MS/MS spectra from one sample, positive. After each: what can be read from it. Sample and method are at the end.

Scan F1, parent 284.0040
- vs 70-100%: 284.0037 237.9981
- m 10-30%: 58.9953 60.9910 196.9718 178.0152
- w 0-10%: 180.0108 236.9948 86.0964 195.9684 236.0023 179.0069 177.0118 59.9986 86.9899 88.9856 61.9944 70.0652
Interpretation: Mass differences fit CH2O2 to 237.9981. No formula scored well. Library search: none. RT = 2.4 min

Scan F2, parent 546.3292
- vs 70-100%: 70.0652 [C4H8N+] 86.0964 [C5H12N+]
- m 10-30%: 120.0808 [C8H10N+] 72.0808 [C4H10N+] 263.1393 [C14H19N2O3+] 159.0917 [C10H11N2+] 110.0713 [C5H8N3+]
- w 0-10%: 84.0444 [C4H6NO+] 84.0808 [C5H10N+] 229.1548 [C11H21N2O3+] 129.1023 [C6H13N2O+] 130.0651 [C9H8N+] 132.0809 [C9H10N+] 116.0706 [C5H10NO2+] 56.0498 [C3H6N+] 102.0551 [C4H8NO2+] 201.1236 [C9H17N2O3+] 74.0601 [C3H8NO+]
Interpretation: Likely formula C28H43N5O6 ([M+H]+, ion C28H44N5O6+). Class: Polypeptides. This scan alone may not settle the call. Confidence 0.82. RT = 2.5 min

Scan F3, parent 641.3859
- vs 70-100%: 86.0964 [C5H12N+] 70.0652 [C4H8N+]
- s 30-70%: 314.1711 [C14H24N3O5+]
- m 10-30%: 229.1548 [C11H21N2O3+] 72.0808 [C4H10N+] 296.1605 [C14H22N3O4+] 60.0447 [C2H6NO+] 413.2391 [C19H33N4O6+]
- w 0-10%: 183.0766 [C8H11N2O3+] 120.0808 [C8H10N+] 84.0808 [C5H10N+] 201.0872 [C8H13N2O4+] 84.0445 [C4H6NO+] 286.1762 [C13H24N3O4+] 110.0714 [C5H8N3+] 173.1283 [C8H17N2O2+] 141.0659 [C6H9N2O2+] 268.1661
Interpretation: Likely formula C30H52N6O9 ([M+H]+, ion C30H53N6O9+). Confidence 0.80. RT = 2.5 min

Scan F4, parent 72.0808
- vs 70-100%: 72.0808 [precursor] 55.0546 [C4H7+ (NH3 lost)]
- m 10-30%: 57.0576
- w 0-10%: 56.0498 [C3H6N+ (CH4 lost)] 53.0390
Interpretation: Composition C4H10N+; not identified further. Possibly formed in the source. Confidence 1.00. RT = 2.5 min

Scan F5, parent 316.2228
- vs 70-100%: 86.0964 [C5H12N+]
- s 30-70%: 157.1336 [C8H17N2O+]
- m 10-30%: 185.1286 [C9H17N2O2+]
- w 0-10%: 72.0808 [C4H10N+] 70.0652 [C4H8N+] 132.1020 [C6H14NO2+] 203.1392 [C9H19N2O3+] 69.0700 [C5H9+] 84.0808 146.1176 143.1180 116.0706 132.0113 199.1807 86.0059 93.0699 79.0543
Interpretation: [M+H]+ of C15H29N3O4; a weak lead is Ala-Leu-Ile, CCC(C)C(NC(=O)C(CC(C)C)NC(=O)C(C)N)C(=O)O or something close to it. Confidence 0.51. RT = 2.5 min

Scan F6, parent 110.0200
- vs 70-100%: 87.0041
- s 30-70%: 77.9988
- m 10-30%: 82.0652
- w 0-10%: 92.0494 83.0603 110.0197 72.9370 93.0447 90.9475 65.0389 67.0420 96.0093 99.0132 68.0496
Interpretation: No formula scored well. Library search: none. RT = 2.5 min

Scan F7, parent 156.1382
- vs 70-100%: 72.0808 [C4H10N+ (C5H8O lost)]
- m 10-30%: 57.0702 [C4H9+ (C5H9NO lost)] 110.0713
- w 0-10%: 55.0546 [C4H7+]
Interpretation: Likely formula C9H17NO ([M+H]+, ion C9H18NO+). Confidence 0.85. RT = 2.5 min.
Chance of each structure: 5% Imagabalin, CCCC(C)CC(N)CC(=O)O as [M+H-H2O]+ | 3% 3-methyl-N-(2-methylprop-2-enyl)butanamide, C=C(C)CNC(=O)CC(C)C as [M+H]+ | 3% 1-pyrrolidin-1-ylpentan-1-one, CCCCC(=O)N1CCCC1 as [M+H]+ | 89% something else

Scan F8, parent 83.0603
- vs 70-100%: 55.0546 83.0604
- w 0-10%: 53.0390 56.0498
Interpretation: Likely formula C4H6N2 ([M+H]+, ion C4H7N2+). RT = 2.5 min

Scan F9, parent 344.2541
- vs 70-100%: 86.0964 [C5H12N+]
- s 30-70%: 72.0808 [C4H10N+] 185.1649 [C10H21N2O+]
- m 10-30%: 70.0652 [C4H8N+] 213.1598 [C11H21N2O2+]
- w 0-10%: 84.0808 [C5H10N+] 199.1806 [C11H23N2O+] 116.0706 [C5H10NO2+] 69.0700 [C5H9+] 227.1753 55.0546 84.0444 231.1705 129.1023 132.1019 245.1861 110.0713 130.0864
Interpretation: [M+H]+ of C17H33N3O4; a weak lead is Val-Leu-Ile, CCC(C)C(NC(=O)C(CC(C)C)NC(=O)C(N)C(C)C)C(=O)O or something close to it. Confidence 0.51. RT = 2.5 min.
Chance of each structure for C17H33N3O4 [M+H]+: 6% Val-Ile-Ile, CCC(C)C(NC(=O)C(NC(=O)C(N)C(C)C)C(C)CC)C(=O)O | 4% Val-Ile-Leu, CCC(C)C(NC(=O)C(N)C(C)C)C(=O)NC(CC(C)C)C(=O)O | 3% Val-Leu-Ile, CCC(C)C(NC(=O)C(CC(C)C)NC(=O)C(N)C(C)C)C(=O)O | 87% something else

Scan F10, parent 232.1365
- vs 70-100%: 232.1366 [precursor]
- s 30-70%: 215.1101 [C11H19O2S+ (NH3 lost)] 128.1434 [C8H18N+] 58.9953 [C2H3S+] 69.0700 [C5H9+] 67.0544 [C5H7+] 87.0263 [C4H7S+]
- m 10-30%: 186.1312 [C10H20NS+ (CH2O2 lost)] 109.1012 [C8H13+] 72.0808 [C4H10N+] 86.9899 [C3H3OS+] 76.0216 [C2H6NS+] 55.0546 [C4H7+] 101.0420 [C5H9S+] 86.0964 [C5H12N+]
- w 0-10%: 105.0005 [C3H5O2S+] 73.0841 143.0889 [C8H15S+ (C3H7NO2 lost)]
Interpretation: [M+H]+ of C11H21NO2S, probably 2-heptyl-1,3-thiazolidine-4-carboxylic acid, CCCCCCCC1NC(C(=O)O)CS1. Class: Carboxylic acids and derivatives. Confidence 0.70. RT = 2.5 min.
Chance of each structure for C11H21NO2S [M+H]+: 70% 2-heptyl-1,3-thiazolidine-4-carboxylic acid, CCCCCCCC1NC(C(=O)O)CS1 | 3% 2-heptan-3-yl-1,3-thiazolidine-4-carboxylic acid, CCCCC(CC)C1NC(C(=O)O)CS1 | 27% something else

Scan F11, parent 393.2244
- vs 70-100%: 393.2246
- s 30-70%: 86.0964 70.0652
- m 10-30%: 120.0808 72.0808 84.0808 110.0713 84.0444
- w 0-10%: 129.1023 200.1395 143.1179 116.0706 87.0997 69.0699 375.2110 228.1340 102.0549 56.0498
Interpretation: Ranked ion formulas (unconfirmed): C18H29N6O4+ 0.85. Top candidate: [M+H]+ of C18H28N6O4. If C18H29N6O4+: fragments: 228.1340 C10H18N3O3+, 200.1395 C9H18N3O2+, 143.1179 C7H15N2O+, 129.1023 C6H13N2O+, 120.0808 C8H10N+, 116.0706 C5H10NO2+, 110.0713 C5H8N3+, 102.0549 C4H8NO2+, 86.0964 C5H12N+, 84.0808 C5H10N+, 84.0444 C4H6NO+, 72.0808 C4H10N+, 70.0652 C4H8N+, 69.0699 C5H9+, 56.0498 C3H6N+. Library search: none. RT = 2.6 min

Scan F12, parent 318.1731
- vs 70-100%: 86.0964 [C5H12N+] 318.1745 [precursor]
- s 30-70%: 188.0706 205.0972
- m 10-30%: 159.0918 72.0808 [C4H10N+] 146.0600 [C9H8NO+] 301.1520 159.1124 132.0807 [C9H10N+] 240.1416 [C13H22NOS+ (C2H6O3 lost)] 144.0807 [C10H10N+] 182.1541 [C11H20NO+] 70.0652 [C4H8N+] 120.0808 [C8H10N+] 81.0699 [C6H9+] 286.1471 [C14H24NO3S+ (CH4O lost)]
- w 0-10%: 84.0808 [C5H10N+]
Interpretation: Best ion formula, uncertain: C15H28NO4S+. This scan alone may not settle the call. Confidence 0.89. RT = 2.6 min

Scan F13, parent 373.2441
- vs 70-100%: 86.0964 [C5H12N+]
- m 10-30%: 70.0652 [C4H8N+] 72.0808 [C4H10N+] 84.0808 [C5H10N+] 84.0444 [C4H6NO+] 129.1022 [C6H13N2O+] 355.2678 242.1500 [C11H20N3O3+]
- w 0-10%: 132.1020 [C6H14NO2+] 83.0604 [C4H7N2+] 196.1446 [C10H18N3O+] 197.1288 [C10H17N2O2+] 143.1180 [C7H15N2O+] 147.0764 [C5H11N2O3+] 129.0657 [C5H9N2O2+] 116.0708 [C5H10NO2+] 69.0700 [C5H9+] 105.0699 [C8H9+]
Interpretation: [M+H]+ of C17H32N4O5; a weak lead is Gln-Leu-Ile, CCC(C)C(NC(=O)C(CC(C)C)NC(=O)C(N)CCC(N)=O)C(=O)O or something close to it. Confidence 0.52. RT = 2.6 min.
Chance of each structure for C17H32N4O5 [M+H]+: 8% Gln-Ile-Leu, CCC(C)C(NC(=O)C(N)CCC(N)=O)C(=O)NC(CC(C)C)C(=O)O | 5% Gln-Leu-Ile, CCC(C)C(NC(=O)C(CC(C)C)NC(=O)C(N)CCC(N)=O)C(=O)O | 5% Gln-Leu-Leu, CC(C)CC(NC(=O)C(CC(C)C)NC(=O)C(N)CCC(N)=O)C(=O)O | 82% something else

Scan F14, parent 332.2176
- vs 70-100%: 86.0964 [C5H12N+]
- s 30-70%: 173.1285 [C8H17N2O2+] 72.0808 [C4H10N+]
- m 10-30%: 201.1235 [C9H17N2O3+] 60.0447 [C2H6NO+]
- w 0-10%: 84.0444 [C4H6NO+] 102.0550 [C4H8NO2+] 128.1070 [C7H14NO+] 185.1650 [C10H21N2O+] 201.0872 [C8H13N2O4+] 74.0601 [C3H8NO+] 70.0652 [C4H8N+] 132.1018 [C6H14NO2+] 173.0926 [C7H13N2O3+] 203.1392 [C9H19N2O3+] 87.0553 [C3H7N2O+] 243.1340 [C11H19N2O4+ (C4H11NO lost)] 213.1600 [C11H21N2O2+]
Interpretation: [M+H]+ of C15H29N3O5; a weak lead is Thr-Val-Ile, CCC(C)C(NC(=O)C(NC(=O)C(N)C(C)O)C(C)C)C(=O)O or something close to it. Confidence 0.51. RT = 2.6 min

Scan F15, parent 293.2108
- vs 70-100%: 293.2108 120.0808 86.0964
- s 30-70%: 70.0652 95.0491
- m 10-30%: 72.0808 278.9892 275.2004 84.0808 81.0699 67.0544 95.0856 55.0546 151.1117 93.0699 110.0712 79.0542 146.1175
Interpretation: Mass differences fit H2O to 275.2004. Low-mass fragments fit 151.1117 C10H15O+, 95.0856 C7H11+, 95.0491 C6H7O+, 93.0699 C7H9+, 86.0964 C5H12N+, 84.0808 C5H10N+, 81.0699 C6H9+, 79.0542 C6H7+, 72.0808 C4H10N+, 70.0652 C4H8N+, 67.0544 C5H7+, 55.0546 C4H7+. Commonly read as 86.0964 (leucine or isoleucine immonium), 84.0808 (lysine or pipecolate immonium), 70.0652 (proline immonium), though other structures fit. No formula scored well. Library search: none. RT = 2.6 min

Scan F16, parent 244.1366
- vs 70-100%: 244.1367 [precursor]
- s 30-70%: 226.1803 93.0699 [C7H9+] 81.0699 [C6H9+] 121.1012 [C9H13+] 79.0543 [C6H7+] 132.0114 [C4H6NO2S+]
- m 10-30%: 67.0544 [C5H7+] 58.9953 [C2H3S+] 95.0856 [C7H11+] 55.0546 [C4H7+] 140.1434 [C9H18N+] 155.0890 [C9H15S+ (C3H7NO2 lost)] 73.0107 [C3H5S+] 86.0059 [C3H4NS+] 86.0964 [C5H12N+] 70.0652 [C4H8N+] 56.0498 [C3H6N+]
Interpretation: Likely formula C12H21NO2S ([M+H]+, ion C12H22NO2S+). Confidence 0.82. RT = 2.6 min.
Chance of each structure for C12H21NO2S [M+H]+: 18% CCCCCC=CCC1NC(C(=O)O)CS1 (in silico) | 82% something else

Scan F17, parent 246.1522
- vs 70-100%: 246.1523 [precursor]
- s 30-70%: 229.1257 [C12H21O2S+ (NH3 lost)] 142.1591 [C9H20N+] 58.9953 [C2H3S+]
- m 10-30%: 81.0699 [C6H9+] 87.0263 [C4H7S+] 69.0700 [C5H9+] 200.1469 [C11H22NS+ (CH2O2 lost)] 67.0544 [C5H7+] 55.0546 [C4H7+] 76.0216 [C2H6NS+] 83.0855 [C6H11+] 86.9899 [C3H3OS+]
- w 0-10%: 101.0420 [C5H9S+] 86.0964 [C5H12N+] 105.0005 [C3H5O2S+] 116.0529 [C5H10NS+] 57.0702 [C4H9+ (*CCCC)]
Interpretation: [M+H]+ of C12H23NO2S, probably 2-octyl-1,3-thiazolidine-4-carboxylic acid, CCCCCCCCC1NC(C(=O)O)CS1. Class: Carboxylic acids and derivatives. Confidence 0.70. RT = 2.6 min.
Chance of each structure for C12H23NO2S [M+H]+: 70% 2-octyl-1,3-thiazolidine-4-carboxylic acid, CCCCCCCCC1NC(C(=O)O)CS1 | 30% something else

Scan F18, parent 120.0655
- vs 70-100%: 103.0543 74.0601 [C3H8NO+ (CH2O2 lost)]
- s 30-70%: 56.0498 [C3H6N+ (CH2O2 + H2O lost)]
- m 10-30%: 93.0699 102.0550 [C4H8NO2+ (H2O lost)]
- w 0-10%: 91.0543 60.0447 [C2H6NO+ (C2H4O2 lost)] 84.0444 [C4H6NO+ (2 H2O lost)] 57.0337 102.0917 53.0390
Interpretation: Likely formula C4H9NO3 ([M+H]+, ion C4H10NO3+). Class: Carboxylic acids and derivatives. Confidence 0.98. RT = 2.6 min.
Chance of each structure for C4H9NO3 [M+H]+: 44% threonine, CC(O)C(N)C(=O)O | 7% O=C(O)CNCCO | 49% something else

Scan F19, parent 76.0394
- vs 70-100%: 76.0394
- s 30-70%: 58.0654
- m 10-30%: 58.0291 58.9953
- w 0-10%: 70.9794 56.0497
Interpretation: Likely formula C2H5NO2 ([M+H]+, ion C2H6NO2+). RT = 2.6 min

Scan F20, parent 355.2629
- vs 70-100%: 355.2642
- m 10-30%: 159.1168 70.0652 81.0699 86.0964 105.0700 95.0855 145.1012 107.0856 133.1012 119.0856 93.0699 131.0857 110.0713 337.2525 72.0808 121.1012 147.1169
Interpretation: Mass differences fit H2O to 337.2525. Low-mass fragments fit 159.1168 C12H15+, 147.1169 C11H15+, 145.1012 C11H13+, 133.1012 C10H13+, 131.0857 C10H11+, 121.1012 C9H13+, 119.0856 C9H11+, 110.0713 C5H8N3+, 107.0856 C8H11+, 105.0700 C8H9+, 95.0855 C7H11+, 93.0699 C7H9+, 86.0964 C5H12N+, 81.0699 C6H9+, 72.0808 C4H10N+, 70.0652 C4H8N+. Commonly read as 110.0713 (histidine immonium), 86.0964 (leucine or isoleucine immonium), 70.0652 (proline immonium), though other structures fit. No formula scored well. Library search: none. RT = 2.6 min

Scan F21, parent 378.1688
- vs 70-100%: 70.0652 [C4H8N+] 72.0808 [C4H10N+] 86.0964 [C5H12N+]
- s 30-70%: 152.0567 120.0808 [C8H10N+]
- m 10-30%: 229.1183 [C10H17N2O4+] 116.0706 [C5H10NO2+] 110.0713 [C5H8N3+] 201.1234 [C9H17N2O3+] 136.0758 [C8H10NO+] 84.0808 [C5H10N+] 84.0444 [C4H6NO+] 56.0498 [C3H6N+] 150.0583 [C5H12NO2S+] 104.0529 [C4H10NS+] 185.1650 [C10H21N2O+]
- w 0-10%: 102.0551 [C4H8NO2+] 129.1022 [C6H13N2O+]
Interpretation: [M+H]+ of C15H27N3O6S; a weak lead is Val-Glu-Met, CSCCC(NC(=O)C(CCC(=O)O)NC(=O)C(N)C(C)C)C(=O)O or something close to it. Class: Polypeptides. Confidence 0.52. RT = 2.6 min.
Chance of each structure for C15H27N3O6S [M+H]+: 30% Val-Glu-Met, CSCCC(NC(=O)C(CCC(=O)O)NC(=O)C(N)C(C)C)C(=O)O | 70% something else

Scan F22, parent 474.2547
- vs 70-100%: 86.0964 [C5H12N+]
- s 30-70%: 70.0652 [C4H8N+] 72.0808 [C4H10N+]
- m 10-30%: 84.0808 [C5H10N+] 84.0444 [C4H6NO+] 120.0808 [C8H10N+] 129.1022 [C6H13N2O+] 74.0601 [C3H8NO+] 110.0713 [C5H8N3+]
- w 0-10%: 143.1180 [C7H15N2O+] 102.0550 [C4H8NO2+] 101.0710 [C4H9N2O+] 229.1186 [C10H17N2O4+] 56.0498 [C3H6N+] 201.1232 [C9H17N2O3+] 242.1501 [C11H20N3O3+] 69.0700 [C5H9+] 87.0997
Interpretation: Best ion formula, uncertain: C20H36N5O8+. Confidence 0.77. RT = 2.7 min

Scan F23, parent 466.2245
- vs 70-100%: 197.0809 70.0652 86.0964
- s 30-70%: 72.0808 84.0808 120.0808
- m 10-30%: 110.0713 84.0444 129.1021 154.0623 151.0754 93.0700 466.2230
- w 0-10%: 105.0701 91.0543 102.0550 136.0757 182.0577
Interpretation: Low-mass fragments fit 136.0757 C8H10NO+, 129.1021 C6H13N2O+, 120.0808 C8H10N+, 110.0713 C5H8N3+, 105.0701 C8H9+, 102.0550 C4H8NO2+, 93.0700 C7H9+, 91.0543 C7H7+, 86.0964 C5H12N+, 84.0808 C5H10N+, 84.0444 C4H6NO+, 72.0808 C4H10N+, 70.0652 C4H8N+. Commonly read as 120.0808 (phenylalanine immonium), 110.0713 (histidine immonium), 86.0964 (leucine or isoleucine immonium), though other structures fit. No formula scored well. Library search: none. RT = 2.7 min

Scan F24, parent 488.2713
- vs 70-100%: 86.0964 [C5H12N+]
- s 30-70%: 70.0652 [C4H8N+] 72.0808 [C4H10N+]
- m 10-30%: 84.0808 [C5H10N+] 84.0444 [C4H6NO+] 129.1022 [C6H13N2O+]
- w 0-10%: 120.0808 [C8H10N+] 102.0550 [C4H8NO2+] 110.0713 [C5H8N3+] 201.1236 [C9H17N2O3+] 143.1180 [C7H15N2O+] 101.0710 [C4H9N2O+] 243.1334 [C11H19N2O4+] 159.0918 [C10H11N2+] 56.0498 [C3H6N+] 69.0699 [C5H9+] 229.1183 [C10H17N2O4+] 55.0546 [C4H7+]
Interpretation: Best ion formula, uncertain: C21H38N5O8+. Confidence 0.68. RT = 2.7 min

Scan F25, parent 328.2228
- vs 70-100%: 70.0652 [C4H8N+]
- s 30-70%: 86.0964 [C5H12N+]
- m 10-30%: 215.1390 [C10H19N2O3+] 72.0808 [C4H10N+] 229.1547 [C11H21N2O3+ (C5H9NO lost)] 328.2230 [precursor] 116.0706 [C5H10NO2+]
- w 0-10%: 169.1335 [C9H17N2O+] 197.1285 [C10H17N2O2+] 183.1493 [C10H19N2O+] 211.1442 [C11H19N2O2+] 110.0713 [C5H8N3+] 84.0807 185.1650 69.0700 213.1600
Interpretation: [M+H]+ of C16H29N3O4; a weak lead is Leu-Val-Pro, CC(C)CC(N)C(=O)NC(C(=O)N1CCCC1C(=O)O)C(C)C or something close to it. Confidence 0.52. RT = 2.7 min.
Chance of each structure for C16H29N3O4 [M+H]+: 14% Ile-Val-Pro, CCC(C)C(N)C(=O)NC(C(=O)N1CCCC1C(=O)O)C(C)C | 6% Leu-Val-Pro, CC(C)CC(N)C(=O)NC(C(=O)N1CCCC1C(=O)O)C(C)C | 6% Val-Ile-Pro, CCC(C)C(NC(=O)C(N)C(C)C)C(=O)N1CCCC1C(=O)O | 74% something else

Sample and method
Sample origin: Mus musculus
Instrument: Q Exactive
Preparation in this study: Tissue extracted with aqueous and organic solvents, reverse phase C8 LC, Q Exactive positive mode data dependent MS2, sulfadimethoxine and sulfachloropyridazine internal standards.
This injection: distance from anus: 50 cm; setting: duodenum; material: small intestine tissue; treatment: Trypanosoma cruzi infection; method: C8 reverse phase, positive mode, Q Exactive ddMS2; time: 89 days post infection; health: Chagas disease
Project: Mice GIMap Small-Intestine Positive
MassIVE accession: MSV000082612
